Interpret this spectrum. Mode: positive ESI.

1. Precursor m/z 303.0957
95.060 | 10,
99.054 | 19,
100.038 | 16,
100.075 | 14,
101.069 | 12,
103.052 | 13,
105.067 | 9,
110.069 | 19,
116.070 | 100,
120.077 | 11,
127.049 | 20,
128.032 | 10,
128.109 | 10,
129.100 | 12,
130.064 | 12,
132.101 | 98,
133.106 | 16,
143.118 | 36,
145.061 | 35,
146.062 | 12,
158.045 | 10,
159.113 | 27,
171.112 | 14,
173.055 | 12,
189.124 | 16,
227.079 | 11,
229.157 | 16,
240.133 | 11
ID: Small ions: 116.070 C5H10NO2+, 101.069 C4H9N2O+. It comes off at 100 s.

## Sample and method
Organism: Photorhabdus or Xenorhabdus
Acquired on: impact
Preparation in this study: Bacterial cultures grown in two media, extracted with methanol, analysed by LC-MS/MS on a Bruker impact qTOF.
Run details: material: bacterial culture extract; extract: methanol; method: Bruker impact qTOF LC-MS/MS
Project: PhotoXeno Thai screen
Repository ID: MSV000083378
